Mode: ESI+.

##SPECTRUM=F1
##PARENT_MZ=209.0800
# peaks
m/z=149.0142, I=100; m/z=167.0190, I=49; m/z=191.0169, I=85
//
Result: Best ion formula, uncertain: C11H13O4+. Some main peaks are unassigned, so the spectrum may be mixed. RT 10.0 min.

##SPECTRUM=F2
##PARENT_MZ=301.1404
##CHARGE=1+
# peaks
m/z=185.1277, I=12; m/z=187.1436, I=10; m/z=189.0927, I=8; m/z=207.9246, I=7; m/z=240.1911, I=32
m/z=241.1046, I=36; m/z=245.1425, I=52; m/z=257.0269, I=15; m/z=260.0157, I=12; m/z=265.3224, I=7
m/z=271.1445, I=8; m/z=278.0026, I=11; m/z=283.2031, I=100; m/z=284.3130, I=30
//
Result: Composition C16H22NaO4+; not identified further. Another ion of the same compound would help confirm this. RT 9.8 min.

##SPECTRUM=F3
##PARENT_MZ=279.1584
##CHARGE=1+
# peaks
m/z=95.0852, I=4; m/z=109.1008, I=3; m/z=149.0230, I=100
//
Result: [M+H]+ of C16H22O4; a weak lead is Dibutyl phthalate, CCCCOC(=O)c1ccccc1C(=O)OCCCC or something close to it. Class: Benzene and substituted derivatives. Estimated probability 0.52. RT 9.1 min.
Peak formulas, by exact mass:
- 95.0852 = C7H11+
- 149.0230 = C8H5O3+
Ranked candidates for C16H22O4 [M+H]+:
- Dibutyl phthalate, CCCCOC(=O)c1ccccc1C(=O)OCCCC: 0.52
- Diisobutyl phthalate, CC(C)COC(=O)c1ccccc1C(=O)OCC(C)C: 0.07
- MEHP, CCCCC(CC)COC(=O)c1ccccc1C(=O)O: 0.05
- something else: 0.36

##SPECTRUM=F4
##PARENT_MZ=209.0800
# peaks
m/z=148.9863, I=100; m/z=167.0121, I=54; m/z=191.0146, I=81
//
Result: Best ion formula, uncertain: C11H13O4+. This scan alone may not settle the call. Some main peaks are unassigned, so the spectrum may be mixed. RT 9.4 min.

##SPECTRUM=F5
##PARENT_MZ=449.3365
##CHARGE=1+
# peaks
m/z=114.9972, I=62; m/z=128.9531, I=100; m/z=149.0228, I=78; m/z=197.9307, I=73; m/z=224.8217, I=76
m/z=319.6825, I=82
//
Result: Best ion formula, uncertain: C26H45N2O4+. This scan alone may not settle the call. RT 11.0 min.

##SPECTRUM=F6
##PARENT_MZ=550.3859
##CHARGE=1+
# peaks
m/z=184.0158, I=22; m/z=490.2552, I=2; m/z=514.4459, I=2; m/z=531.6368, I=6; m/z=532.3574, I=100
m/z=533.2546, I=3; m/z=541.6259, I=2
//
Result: Composition C28H57NO7P+; not identified further. This scan alone may not settle the call. RT 9.4 min.

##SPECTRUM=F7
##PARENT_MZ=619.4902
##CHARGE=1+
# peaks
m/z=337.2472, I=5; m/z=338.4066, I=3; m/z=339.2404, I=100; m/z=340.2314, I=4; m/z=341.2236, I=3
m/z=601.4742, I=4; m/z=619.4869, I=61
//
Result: Best ion formula, uncertain: C36H68NaO6+. This scan alone may not settle the call. Some main peaks are unassigned, so the spectrum may be mixed. RT 8.9 min.

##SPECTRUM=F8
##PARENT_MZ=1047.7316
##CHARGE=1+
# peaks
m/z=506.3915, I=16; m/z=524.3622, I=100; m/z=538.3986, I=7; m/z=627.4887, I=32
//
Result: Composition C52H109N2O14P2+; not identified further. This scan alone may not settle the call. Some main peaks are unassigned, so the spectrum may be mixed. RT 9.0 min.

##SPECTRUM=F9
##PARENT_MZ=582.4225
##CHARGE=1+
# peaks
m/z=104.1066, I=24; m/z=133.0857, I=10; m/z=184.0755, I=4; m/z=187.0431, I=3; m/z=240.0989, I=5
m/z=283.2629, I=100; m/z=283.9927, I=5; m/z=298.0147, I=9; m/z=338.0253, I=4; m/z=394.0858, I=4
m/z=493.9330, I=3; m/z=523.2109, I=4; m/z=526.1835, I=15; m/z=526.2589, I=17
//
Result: Small ions: 133.0857 C6H13O3+, 104.1066 C5H14NO+. Often a marker: 104.1066 (choline); isomers are possible. No confident formula. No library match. RT 8.7 min.

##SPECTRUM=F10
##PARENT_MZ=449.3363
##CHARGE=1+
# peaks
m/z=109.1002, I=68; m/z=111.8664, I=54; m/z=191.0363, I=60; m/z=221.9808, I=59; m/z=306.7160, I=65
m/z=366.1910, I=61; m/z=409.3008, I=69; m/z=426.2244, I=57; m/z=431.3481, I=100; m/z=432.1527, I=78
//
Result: Best ion formula, uncertain: C26H45N2O4+. This scan alone may not settle the call. RT 10.6 min.

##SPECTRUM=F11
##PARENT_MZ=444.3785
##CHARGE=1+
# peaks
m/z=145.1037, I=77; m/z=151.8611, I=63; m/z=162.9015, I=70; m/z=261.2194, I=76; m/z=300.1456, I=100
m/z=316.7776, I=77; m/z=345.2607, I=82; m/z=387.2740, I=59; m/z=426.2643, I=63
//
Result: Likely siloxane background ion. This scan alone may not settle the call. Estimated probability 0.93. RT 9.7 min.

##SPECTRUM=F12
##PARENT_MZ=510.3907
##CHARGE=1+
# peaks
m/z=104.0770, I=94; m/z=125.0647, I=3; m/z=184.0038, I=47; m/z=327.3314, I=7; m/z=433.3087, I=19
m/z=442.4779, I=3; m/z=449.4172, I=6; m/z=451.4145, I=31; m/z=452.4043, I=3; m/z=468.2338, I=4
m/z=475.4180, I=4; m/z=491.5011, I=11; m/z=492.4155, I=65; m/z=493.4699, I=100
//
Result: Best ion formula, uncertain: C26H57NO6P+. Some main peaks are unassigned, so the spectrum may be mixed. RT 10.0 min.

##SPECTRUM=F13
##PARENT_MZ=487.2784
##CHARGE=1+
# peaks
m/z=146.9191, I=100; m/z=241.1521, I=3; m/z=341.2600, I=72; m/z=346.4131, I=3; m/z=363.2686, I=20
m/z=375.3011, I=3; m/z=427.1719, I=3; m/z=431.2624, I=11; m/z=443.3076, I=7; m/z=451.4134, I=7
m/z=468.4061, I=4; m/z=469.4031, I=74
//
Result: Best ion formula, uncertain: C23H45NaO7P+. This scan alone may not settle the call. Some main peaks are unassigned, so the spectrum may be mixed. RT 8.7 min.

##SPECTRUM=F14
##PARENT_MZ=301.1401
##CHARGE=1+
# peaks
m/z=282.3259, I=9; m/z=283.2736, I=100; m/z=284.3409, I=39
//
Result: Best ion formula, uncertain: C16H22NaO4+. Some main peaks are unassigned, so the spectrum may be mixed. RT 9.0 min.

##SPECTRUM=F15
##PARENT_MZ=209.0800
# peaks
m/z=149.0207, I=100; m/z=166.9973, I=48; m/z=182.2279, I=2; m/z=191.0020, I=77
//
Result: Best ion formula, uncertain: C11H13O4+. Some main peaks are unassigned, so the spectrum may be mixed. RT 10.5 min.

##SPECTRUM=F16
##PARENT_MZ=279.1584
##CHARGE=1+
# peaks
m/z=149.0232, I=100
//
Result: C16H23O4+; most likely C16H22O4 as [M+H]+. No structure assigned. Class: Benzene and substituted derivatives. Estimated probability 0.77. RT 9.5 min.
Peak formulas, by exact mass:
- 149.0232 = C8H5O3+
Ranked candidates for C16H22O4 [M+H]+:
- Dibutyl phthalate, CCCCOC(=O)c1ccccc1C(=O)OCCCC: 0.27
- Diisobutyl phthalate, CC(C)COC(=O)c1ccccc1C(=O)OCC(C)C: 0.07
- Octyl hydrogen phthalate, CCCCCCCCOC(=O)c1ccccc1C(=O)O: 0.06
- something else: 0.60

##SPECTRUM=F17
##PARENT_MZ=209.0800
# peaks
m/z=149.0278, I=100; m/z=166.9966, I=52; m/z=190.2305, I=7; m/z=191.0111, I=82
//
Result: Composition C11H13O4+; not identified further. This scan alone may not settle the call. Some main peaks are unassigned, so the spectrum may be mixed. RT 8.9 min.

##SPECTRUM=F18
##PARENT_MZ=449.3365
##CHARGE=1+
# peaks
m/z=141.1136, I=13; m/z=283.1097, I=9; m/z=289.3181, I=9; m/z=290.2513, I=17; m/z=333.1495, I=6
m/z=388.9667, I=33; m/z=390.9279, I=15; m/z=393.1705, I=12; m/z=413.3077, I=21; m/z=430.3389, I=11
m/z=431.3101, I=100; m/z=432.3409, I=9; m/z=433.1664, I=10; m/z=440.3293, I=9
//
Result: Best ion formula, uncertain: C26H45N2O4+. This scan alone may not settle the call. Some main peaks are unassigned, so the spectrum may be mixed. RT 11.0 min.

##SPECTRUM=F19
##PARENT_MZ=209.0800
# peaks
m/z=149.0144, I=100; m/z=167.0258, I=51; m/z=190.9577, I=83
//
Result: Best ion formula, uncertain: C11H13O4+. Some main peaks are unassigned, so the spectrum may be mixed. RT 10.8 min.

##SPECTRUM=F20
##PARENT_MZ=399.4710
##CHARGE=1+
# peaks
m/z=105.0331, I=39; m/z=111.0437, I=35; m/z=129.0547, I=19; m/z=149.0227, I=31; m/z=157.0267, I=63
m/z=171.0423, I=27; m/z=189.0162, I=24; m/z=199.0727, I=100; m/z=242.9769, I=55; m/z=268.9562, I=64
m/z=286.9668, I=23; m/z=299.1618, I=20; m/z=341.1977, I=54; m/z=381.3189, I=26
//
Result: Small ions: 129.0547 C6H9O3+, 111.0437 C6H7O2+. No confident formula. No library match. RT 10.5 min.

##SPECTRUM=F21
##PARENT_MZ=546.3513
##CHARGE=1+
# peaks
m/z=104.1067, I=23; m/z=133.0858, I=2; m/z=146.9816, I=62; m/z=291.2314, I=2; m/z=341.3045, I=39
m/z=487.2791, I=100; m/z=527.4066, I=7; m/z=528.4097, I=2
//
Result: Tentatively the lipid LPC 18:0 (C26H54NO7P, [M+Na]+). Estimated probability 0.52. RT 8.8 min.
Peak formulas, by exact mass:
- 104.1067 = C5H14NO+
- 146.9816 = C2H5NaO4P+
- 341.3045 = C21H41O3+
- 487.2791 = C23H45NaO7P+ (loss of C3H9N)

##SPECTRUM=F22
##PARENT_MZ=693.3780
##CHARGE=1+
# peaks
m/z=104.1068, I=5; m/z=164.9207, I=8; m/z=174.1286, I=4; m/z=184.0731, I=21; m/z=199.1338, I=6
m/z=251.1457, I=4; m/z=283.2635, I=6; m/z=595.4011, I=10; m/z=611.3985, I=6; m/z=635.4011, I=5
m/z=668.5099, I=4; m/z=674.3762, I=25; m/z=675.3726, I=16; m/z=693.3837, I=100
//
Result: Precursor loses H3PO4 to 595.4011. Small ions: 104.1068 C5H14NO+. Often a marker: 104.1068 (choline); isomers are possible. No confident formula. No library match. RT 10.3 min.

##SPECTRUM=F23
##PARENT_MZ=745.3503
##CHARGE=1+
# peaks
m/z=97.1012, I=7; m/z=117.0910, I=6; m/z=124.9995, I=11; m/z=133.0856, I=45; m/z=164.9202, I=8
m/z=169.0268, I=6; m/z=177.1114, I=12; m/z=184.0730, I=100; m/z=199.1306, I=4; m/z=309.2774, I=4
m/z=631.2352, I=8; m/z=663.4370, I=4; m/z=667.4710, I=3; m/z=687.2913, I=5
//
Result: Small ions: 133.0856 C6H13O3+, 117.0910 C6H13O2+, 97.1012 C7H13+. Often a marker: 133.0856 (polyethylene glycol unit); isomers are possible. No confident formula. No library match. RT 10.0 min.

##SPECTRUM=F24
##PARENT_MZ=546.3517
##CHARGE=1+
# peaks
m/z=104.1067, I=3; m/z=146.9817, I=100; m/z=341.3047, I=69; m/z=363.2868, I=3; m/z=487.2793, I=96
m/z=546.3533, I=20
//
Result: Likely the lipid LPC 18:0 (C26H54NO7P, [M+Na]+). Estimated probability 0.74. RT 8.6 min.
Peak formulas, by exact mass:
- 146.9817 = C2H5NaO4P+
- 341.3047 = C21H41O3+
- 487.2793 = C23H45NaO7P+ (loss of C3H9N)
- 546.3533 = C26H54NNaO7P+ precursor

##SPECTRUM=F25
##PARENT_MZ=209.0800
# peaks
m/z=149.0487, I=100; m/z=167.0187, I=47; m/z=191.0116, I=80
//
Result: Best ion formula, uncertain: C11H13O4+. This scan alone may not settle the call. Some main peaks are unassigned, so the spectrum may be mixed. RT 9.7 min.

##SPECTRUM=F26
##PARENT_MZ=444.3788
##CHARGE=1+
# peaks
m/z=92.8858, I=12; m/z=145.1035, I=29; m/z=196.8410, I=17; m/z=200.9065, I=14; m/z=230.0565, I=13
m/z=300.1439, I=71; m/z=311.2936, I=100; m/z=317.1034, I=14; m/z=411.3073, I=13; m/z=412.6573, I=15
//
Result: Likely siloxane background ion. This scan alone may not settle the call. Estimated probability 0.93. RT 10.2 min.

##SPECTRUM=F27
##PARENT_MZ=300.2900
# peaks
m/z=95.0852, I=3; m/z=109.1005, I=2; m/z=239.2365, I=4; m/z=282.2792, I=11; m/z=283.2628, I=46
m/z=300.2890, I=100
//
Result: [M+H]+ of C18H37NO2; probably Palmitoylethanolamide, CCCCCCCCCCCCCCCC(=O)NCCO or a near isomer. Class: Organonitrogen compounds. Estimated probability 0.74. RT 9.0 min.
Peak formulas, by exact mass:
- 95.0852 = C7H11+
- 109.1005 = C8H13+
- 239.2365 = C16H31O+ (loss of C2H7NO)
- 282.2792 = C18H36NO+ (loss of H2O)
- 283.2628 = C18H35O2+ (loss of NH3)
- 300.2890 = C18H38NO2+ precursor
Ranked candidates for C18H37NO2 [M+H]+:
- Palmitoylethanolamide, CCCCCCCCCCCCCCCC(=O)NCCO: 0.74
- 2-aminoethyl hexadecanoate, CCCCCCCCCCCCCCCC(=O)OCCN: 0.04
- something else: 0.22

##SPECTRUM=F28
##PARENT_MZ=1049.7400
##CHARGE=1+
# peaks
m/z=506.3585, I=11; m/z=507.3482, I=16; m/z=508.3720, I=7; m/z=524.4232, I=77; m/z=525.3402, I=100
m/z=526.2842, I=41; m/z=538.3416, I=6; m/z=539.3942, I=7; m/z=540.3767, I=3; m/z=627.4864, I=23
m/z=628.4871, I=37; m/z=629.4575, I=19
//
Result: Composition C52H109N2O14P2+; not identified further. What was isolated is the M+2 isotope of that ion. RT 9.0 min.

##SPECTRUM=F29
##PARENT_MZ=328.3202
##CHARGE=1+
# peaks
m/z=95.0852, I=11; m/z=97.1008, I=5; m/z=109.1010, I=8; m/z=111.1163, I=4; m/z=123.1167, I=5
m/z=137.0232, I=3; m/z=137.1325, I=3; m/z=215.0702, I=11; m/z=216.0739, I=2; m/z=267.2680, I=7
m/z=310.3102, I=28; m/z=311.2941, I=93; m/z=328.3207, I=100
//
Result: [M+H]+ of C20H41NO2; probably NAE 18:0, CCCCCCCCCCCCCCCCCC(=O)NCCO or a near isomer. Class: Organonitrogen compounds. Estimated probability 0.70. RT 10.9 min.
Peak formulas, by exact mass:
- 95.0852 = C7H11+
- 97.1008 = C7H13+
- 109.1010 = C8H13+
- 111.1163 = C8H15+
- 123.1167 = C9H15+
- 267.2680 = C18H35O+ (loss of C2H7NO)
- 310.3102 = C20H40NO+ (loss of H2O)
- 311.2941 = C20H39O2+ (loss of NH3)
- 328.3207 = C20H42NO2+ precursor
Ranked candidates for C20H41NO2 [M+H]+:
- NAE 18:0, CCCCCCCCCCCCCCCCCC(=O)NCCO: 0.70
- something else: 0.30

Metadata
Species: Homo sapiens
Mass spectrometer: LTQ Velos ETD
Sample: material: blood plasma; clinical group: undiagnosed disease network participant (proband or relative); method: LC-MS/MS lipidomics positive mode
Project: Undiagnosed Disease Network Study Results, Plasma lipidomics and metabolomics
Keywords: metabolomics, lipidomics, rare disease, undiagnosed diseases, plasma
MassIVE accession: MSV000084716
